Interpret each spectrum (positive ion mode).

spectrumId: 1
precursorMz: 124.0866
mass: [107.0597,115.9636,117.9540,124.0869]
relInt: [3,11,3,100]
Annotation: Likely formula C6H9N3 ([M+H]+, ion C6H10N3+). Eluted at 7.9 min.

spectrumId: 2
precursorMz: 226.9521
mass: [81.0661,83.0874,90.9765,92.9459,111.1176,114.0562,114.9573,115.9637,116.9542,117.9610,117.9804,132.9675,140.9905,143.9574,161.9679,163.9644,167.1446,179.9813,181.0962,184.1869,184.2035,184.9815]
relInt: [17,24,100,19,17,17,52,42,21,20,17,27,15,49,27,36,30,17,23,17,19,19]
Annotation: Likely inorganic or metal-containing ion. A better scan would help confirm this. Estimated probability 0.78. Eluted at 9.8 min.

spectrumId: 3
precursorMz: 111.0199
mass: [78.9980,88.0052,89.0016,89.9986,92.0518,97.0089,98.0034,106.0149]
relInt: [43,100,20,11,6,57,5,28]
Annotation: Tentative composition C2H8O3P+. A better scan would help confirm this. Much of the strong signal is not assigned to this ion. Eluted at 8.9 min.

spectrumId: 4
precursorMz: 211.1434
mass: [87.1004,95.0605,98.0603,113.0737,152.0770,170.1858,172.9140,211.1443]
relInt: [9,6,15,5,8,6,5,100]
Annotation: Tentative composition C11H19N2O2+. Eluted at 7.9 min.

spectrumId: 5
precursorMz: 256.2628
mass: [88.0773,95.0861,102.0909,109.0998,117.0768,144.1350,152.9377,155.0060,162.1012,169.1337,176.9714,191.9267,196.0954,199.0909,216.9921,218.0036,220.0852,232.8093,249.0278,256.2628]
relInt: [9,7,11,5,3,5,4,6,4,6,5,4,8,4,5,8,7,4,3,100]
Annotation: Tentative composition C16H34NO+. Eluted at 6.1 min.

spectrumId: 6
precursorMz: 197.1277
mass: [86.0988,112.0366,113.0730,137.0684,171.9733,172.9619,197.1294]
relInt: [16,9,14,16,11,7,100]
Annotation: Tentative composition C10H17N2O2+. Eluted at 6.0 min.

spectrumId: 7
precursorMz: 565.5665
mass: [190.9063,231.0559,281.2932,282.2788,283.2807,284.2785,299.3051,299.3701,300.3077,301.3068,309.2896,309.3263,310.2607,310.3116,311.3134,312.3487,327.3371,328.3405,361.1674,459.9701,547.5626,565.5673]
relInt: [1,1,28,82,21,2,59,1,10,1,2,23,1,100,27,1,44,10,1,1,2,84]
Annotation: Likely N-[2-(hexadecanoylamino)ethyl]octadecanamide, CCCCCCCCCCCCCCCCCC(=O)NCCNC(=O)CCCCCCCCCCCCCCC or a close isomer (C36H72N2O2, [M+H]+). Class: Fatty Acyls. Estimated probability 0.73. Eluted at 9.5 min.
Structure candidates for C36H72N2O2 [M+H]+, most likely first: N-[2-(hexadecanoylamino)ethyl]octadecanamide, CCCCCCCCCCCCCCCCCC(=O)NCCNC(=O)CCCCCCCCCCCCCCC (73%); none of these (27%)
Peak assignments: 281.2932 = C18H37N2+; 282.2788 = C18H36NO+; 299.3051 = C18H39N2O+; 309.3263 = C20H41N2+; 310.3116 = C20H40NO+; 327.3371 = C20H43N2O+; 565.5673 = precursor

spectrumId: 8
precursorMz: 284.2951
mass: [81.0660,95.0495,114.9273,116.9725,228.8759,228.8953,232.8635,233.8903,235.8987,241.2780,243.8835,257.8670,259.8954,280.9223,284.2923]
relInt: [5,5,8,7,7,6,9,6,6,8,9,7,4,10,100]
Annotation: Tentative composition C18H38NO+. Eluted at 7.0 min.

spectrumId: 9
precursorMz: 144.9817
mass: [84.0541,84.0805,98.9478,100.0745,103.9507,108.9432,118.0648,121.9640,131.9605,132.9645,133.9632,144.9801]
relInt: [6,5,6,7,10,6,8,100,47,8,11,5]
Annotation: Likely inorganic or metal-containing ion. Estimated probability 0.80. Eluted at 9.2 min.

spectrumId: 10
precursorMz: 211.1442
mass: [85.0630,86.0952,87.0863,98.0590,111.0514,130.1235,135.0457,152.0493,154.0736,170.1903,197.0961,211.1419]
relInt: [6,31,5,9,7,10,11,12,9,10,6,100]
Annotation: Likely formula C11H18N2O2 ([M+H]+, ion C11H19N2O2+). Estimated probability 0.70. Eluted at 8.4 min.
Peak assignments: 86.0952 = C5H12N+; 98.0590 = C5H8NO+; 130.1235 = C7H16NO+; 154.0736 = C7H10N2O2+•; 211.1419 = precursor

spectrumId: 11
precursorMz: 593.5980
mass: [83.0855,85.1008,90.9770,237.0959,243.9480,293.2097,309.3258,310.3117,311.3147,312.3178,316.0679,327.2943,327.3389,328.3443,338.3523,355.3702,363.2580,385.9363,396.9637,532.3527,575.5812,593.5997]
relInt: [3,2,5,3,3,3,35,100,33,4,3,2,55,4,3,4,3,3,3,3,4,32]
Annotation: [M+H]+ of C38H76N2O2; a weak lead is CCCCCCCCCCCCCCCCCC(=O)NCCNC(=O)CCCCCCCCCCCCCCCCC or something close to it. Class: Fatty Acyls. A better scan would help confirm this. Estimated probability 0.61. Eluted at 9.8 min.
Structure candidates for C38H76N2O2 [M+H]+, most likely first: CCCCCCCCCCCCCCCCCC(=O)NCCNC(=O)CCCCCCCCCCCCCCCCC (61%); none of these (39%)
Peak assignments: 309.3258 = C20H41N2+; 310.3117 = C20H40NO+; 575.5812 = C38H75N2O+; 593.5997 = precursor

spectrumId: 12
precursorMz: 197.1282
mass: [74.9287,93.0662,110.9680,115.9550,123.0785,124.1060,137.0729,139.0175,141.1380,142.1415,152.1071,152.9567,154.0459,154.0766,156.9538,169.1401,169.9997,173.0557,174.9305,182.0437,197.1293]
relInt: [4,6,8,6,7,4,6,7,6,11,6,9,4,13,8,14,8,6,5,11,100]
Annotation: Tentative composition C10H17N2O2+. A better scan would help confirm this. Eluted at 5.0 min.

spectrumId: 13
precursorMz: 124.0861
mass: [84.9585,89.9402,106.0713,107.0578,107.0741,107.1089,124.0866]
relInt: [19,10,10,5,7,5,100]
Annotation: The ion is C6H10N3+. A better scan would help confirm this. Eluted at 6.3 min.

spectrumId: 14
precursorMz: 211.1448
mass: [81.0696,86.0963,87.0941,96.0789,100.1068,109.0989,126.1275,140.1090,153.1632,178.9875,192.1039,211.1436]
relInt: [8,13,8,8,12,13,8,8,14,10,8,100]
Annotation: The ion is C11H19N2O2+. A better scan would help confirm this. Eluted at 6.9 min.

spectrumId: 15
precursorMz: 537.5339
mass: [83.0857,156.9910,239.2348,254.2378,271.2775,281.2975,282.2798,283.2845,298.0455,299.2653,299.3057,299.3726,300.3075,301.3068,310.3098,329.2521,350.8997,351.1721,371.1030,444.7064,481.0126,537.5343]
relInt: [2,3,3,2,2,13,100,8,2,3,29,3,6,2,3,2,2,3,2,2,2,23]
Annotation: [M+H]+ of C34H68N2O2; a weak lead is N-[2-(hexadecanoylamino)ethyl]hexadecanamide, CCCCCCCCCCCCCCCC(=O)NCCNC(=O)CCCCCCCCCCCCCCC or something close to it. Class: Fatty Acyls. A better scan would help confirm this. Estimated probability 0.63. Eluted at 7.4 min.
Structure candidates for C34H68N2O2 [M+H]+, most likely first: N-[2-(hexadecanoylamino)ethyl]hexadecanamide, CCCCCCCCCCCCCCCC(=O)NCCNC(=O)CCCCCCCCCCCCCCC (63%); none of these (37%)
Peak assignments: 282.2798 = C18H36NO+; 299.3057 = C18H39N2O+; 537.5343 = precursor

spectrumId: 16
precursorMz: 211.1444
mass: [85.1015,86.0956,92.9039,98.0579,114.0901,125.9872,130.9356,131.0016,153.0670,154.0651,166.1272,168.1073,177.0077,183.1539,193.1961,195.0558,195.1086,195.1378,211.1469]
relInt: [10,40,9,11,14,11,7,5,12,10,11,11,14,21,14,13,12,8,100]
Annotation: Fragments with one fitting formula: 86.0956 C5H12N+, 85.1015 C6H13+. Often a marker: 86.0956 (leucine or isoleucine immonium); isomers are possible. Eluted at 5.5 min.

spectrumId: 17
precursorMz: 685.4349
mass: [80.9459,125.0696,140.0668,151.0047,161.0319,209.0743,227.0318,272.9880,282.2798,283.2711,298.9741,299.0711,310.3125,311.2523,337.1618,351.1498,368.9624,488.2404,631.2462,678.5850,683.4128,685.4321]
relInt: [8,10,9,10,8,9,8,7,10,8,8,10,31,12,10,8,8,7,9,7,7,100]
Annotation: Tentative composition C42H63NaO4P+. A better scan would help confirm this. Eluted at 9.6 min.

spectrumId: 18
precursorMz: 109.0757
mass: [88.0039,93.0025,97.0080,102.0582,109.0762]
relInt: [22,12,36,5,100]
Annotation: Tentative composition C6H9N2+. A better scan would help confirm this. Eluted at 9.8 min.

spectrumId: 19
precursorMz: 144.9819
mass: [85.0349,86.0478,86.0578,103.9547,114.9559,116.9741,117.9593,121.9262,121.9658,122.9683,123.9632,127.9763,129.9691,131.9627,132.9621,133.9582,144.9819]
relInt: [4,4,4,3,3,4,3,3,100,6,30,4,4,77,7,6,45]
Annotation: Likely inorganic or metal-containing ion. Estimated probability 0.80. Eluted at 9.7 min.

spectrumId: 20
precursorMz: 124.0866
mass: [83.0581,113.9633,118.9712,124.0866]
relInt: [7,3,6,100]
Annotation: Tentative composition C6H10N3+. Eluted at 6.9 min.

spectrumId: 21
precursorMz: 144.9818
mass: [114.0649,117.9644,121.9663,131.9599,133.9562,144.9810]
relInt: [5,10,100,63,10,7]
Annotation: Tentative composition C2H7ClO3P+. A better scan would help confirm this. Much of the strong signal is not assigned to this ion. Eluted at 8.7 min.

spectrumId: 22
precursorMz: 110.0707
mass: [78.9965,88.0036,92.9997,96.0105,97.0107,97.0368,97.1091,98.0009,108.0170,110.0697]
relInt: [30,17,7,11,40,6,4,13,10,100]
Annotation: Likely formula C5H7N3 ([M+H]+, ion C5H8N3+). Eluted at 9.3 min.

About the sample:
Study organism: Homo sapiens
Instrument: maXis
Method: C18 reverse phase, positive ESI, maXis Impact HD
Strain: Staphylococcus epidermidis NIHLM018
Medium: brain heart infusion broth
Setting: aerobic
Material: culture supernatant
Extract: SPE, 100% methanol elution
Data set: HMP cultures full set
Repository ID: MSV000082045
